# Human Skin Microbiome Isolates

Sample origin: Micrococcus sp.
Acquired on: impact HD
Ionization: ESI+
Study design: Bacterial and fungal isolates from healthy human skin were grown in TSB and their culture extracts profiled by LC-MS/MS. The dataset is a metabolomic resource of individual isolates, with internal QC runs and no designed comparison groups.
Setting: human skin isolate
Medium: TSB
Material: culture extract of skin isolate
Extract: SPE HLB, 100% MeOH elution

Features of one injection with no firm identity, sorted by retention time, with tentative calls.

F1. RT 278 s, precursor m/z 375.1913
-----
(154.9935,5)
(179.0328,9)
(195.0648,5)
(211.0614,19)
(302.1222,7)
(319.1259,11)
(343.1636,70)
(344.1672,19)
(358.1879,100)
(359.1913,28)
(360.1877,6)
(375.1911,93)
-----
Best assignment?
Ion formula probably C20H27N2O5+. This ion alone may not settle the call.

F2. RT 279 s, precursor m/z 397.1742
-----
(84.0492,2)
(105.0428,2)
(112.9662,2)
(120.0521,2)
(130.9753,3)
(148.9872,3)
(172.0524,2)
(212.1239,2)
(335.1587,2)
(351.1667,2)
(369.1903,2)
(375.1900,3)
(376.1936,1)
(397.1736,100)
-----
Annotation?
Ion formula probably C20H26N2NaO5+. This scan alone may not settle the call.

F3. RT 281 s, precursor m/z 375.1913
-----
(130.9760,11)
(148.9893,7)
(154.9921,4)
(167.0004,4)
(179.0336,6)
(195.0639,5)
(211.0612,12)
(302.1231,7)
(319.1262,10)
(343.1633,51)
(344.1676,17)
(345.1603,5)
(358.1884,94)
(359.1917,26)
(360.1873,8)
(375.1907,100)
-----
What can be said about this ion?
Ion formula probably C20H27N2O5+. This ion alone may not settle the call.

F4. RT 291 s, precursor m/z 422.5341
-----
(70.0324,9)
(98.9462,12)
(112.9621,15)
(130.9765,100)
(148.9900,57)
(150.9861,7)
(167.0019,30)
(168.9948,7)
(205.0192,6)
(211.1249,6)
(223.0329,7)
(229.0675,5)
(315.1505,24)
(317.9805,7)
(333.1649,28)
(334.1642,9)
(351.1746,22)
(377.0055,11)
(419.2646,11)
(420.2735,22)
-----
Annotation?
Reads as inorganic or metal-containing ion. This scan alone may not settle the call. Estimated probability 0.66.

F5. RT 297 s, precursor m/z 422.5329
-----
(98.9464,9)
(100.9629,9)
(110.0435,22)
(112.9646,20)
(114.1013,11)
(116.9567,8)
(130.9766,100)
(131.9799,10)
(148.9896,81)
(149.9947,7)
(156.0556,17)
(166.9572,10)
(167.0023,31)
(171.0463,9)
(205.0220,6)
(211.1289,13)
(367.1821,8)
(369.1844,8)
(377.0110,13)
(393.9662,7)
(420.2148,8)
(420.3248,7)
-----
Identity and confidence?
Reads as inorganic or metal-containing ion. Estimated probability 0.80.

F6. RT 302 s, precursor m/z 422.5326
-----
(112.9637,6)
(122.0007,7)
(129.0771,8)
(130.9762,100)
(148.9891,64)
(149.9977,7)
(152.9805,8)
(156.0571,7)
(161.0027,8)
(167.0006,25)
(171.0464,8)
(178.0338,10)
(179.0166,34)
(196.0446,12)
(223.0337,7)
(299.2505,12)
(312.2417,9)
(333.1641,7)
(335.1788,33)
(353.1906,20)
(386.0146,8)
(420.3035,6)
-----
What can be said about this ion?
Reads as inorganic or metal-containing ion. This scan alone may not settle the call. Estimated probability 0.78.

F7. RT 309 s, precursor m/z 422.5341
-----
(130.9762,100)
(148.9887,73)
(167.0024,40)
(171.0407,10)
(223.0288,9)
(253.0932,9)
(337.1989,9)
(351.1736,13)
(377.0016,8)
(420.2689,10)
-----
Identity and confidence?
Reads as inorganic or metal-containing ion. Estimated probability 0.80.

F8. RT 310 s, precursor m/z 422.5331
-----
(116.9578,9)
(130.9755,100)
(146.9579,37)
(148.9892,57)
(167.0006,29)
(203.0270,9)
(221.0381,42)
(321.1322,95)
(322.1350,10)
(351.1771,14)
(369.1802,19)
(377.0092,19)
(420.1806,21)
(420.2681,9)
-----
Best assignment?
Reads as inorganic or metal-containing ion. This scan alone may not settle the call. Estimated probability 0.78.
